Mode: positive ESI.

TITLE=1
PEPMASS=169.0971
141.1024 / 100 <C7H13N2O+>
169.0971 / 63 <C8H13N2O2+ precursor>
113.1067 / 33 <C6H13N2+>
142.1055 / 11
99.0589 / 7
114.0893 / 7
98.0952 / 7 <C6H12N+>
126.0943 / 6
124.0757 / 5 <C7H10NO+>
134.0351 / 4
163.0301 / 4
144.0369 / 4
150.1467 / 4
149.9971 / 3
145.0034 / 3
140.1322 / 3
97.9956 / 3
97.0693 / 3
116.0582 / 3
82.0657 / 3
84.0770 / 3
98.0242 / 3
$$$$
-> Likely formula C8H12N2O2 ([M+H]+, ion C8H13N2O2+). This scan alone may not settle the call. (p = 0.87). tR 65 s.

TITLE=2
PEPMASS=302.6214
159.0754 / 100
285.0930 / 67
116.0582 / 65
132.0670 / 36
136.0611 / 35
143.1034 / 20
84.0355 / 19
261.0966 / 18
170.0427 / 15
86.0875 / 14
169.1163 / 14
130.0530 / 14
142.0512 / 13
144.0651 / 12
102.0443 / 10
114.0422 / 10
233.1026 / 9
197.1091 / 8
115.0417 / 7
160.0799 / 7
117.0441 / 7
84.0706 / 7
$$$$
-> No confident match or formula. tR 143 s.

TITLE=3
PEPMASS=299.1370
116.0610 / 100 <C9H8+•>
159.0790 / 72
285.1003 / 52
136.0646 / 40
238.1084 / 34
132.0705 / 25
151.0741 / 23 <C9H11O2+>
130.0543 / 20
110.0624 / 18
86.0891 / 17
261.1009 / 14
120.0702 / 14
170.0457 / 14 <C8H7N2NaO+•>
84.0377 / 13
144.0675 / 12 <C9H8N2+•>
125.0599 / 11 <C7H9O2+>
143.1057 / 11 <C8H15O2+>
240.1149 / 11
84.0748 / 11
283.0821 / 9
117.0464 / 9
233.1149 / 9 <C12H18NaO3+>
$$$$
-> Likely formula C15H20N2O3 ([M+Na]+, ion C15H20N2NaO3+). Class: Carboxylic acids and derivatives. This ion alone may not settle the call. (p = 0.70). tR 142 s.

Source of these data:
Study organism: Homo sapiens
Mass spectrometer: maXis
Preparation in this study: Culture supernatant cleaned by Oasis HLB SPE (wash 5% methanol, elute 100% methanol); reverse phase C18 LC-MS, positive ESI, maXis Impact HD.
Strain: Bacteroides stercoris CC31F
Material: culture supernatant
Medium: tryptic soy broth
Setting: anaerobic
Extract: SPE, 100% methanol elution
Method: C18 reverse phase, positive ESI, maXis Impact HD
Title: HMP cultures full set
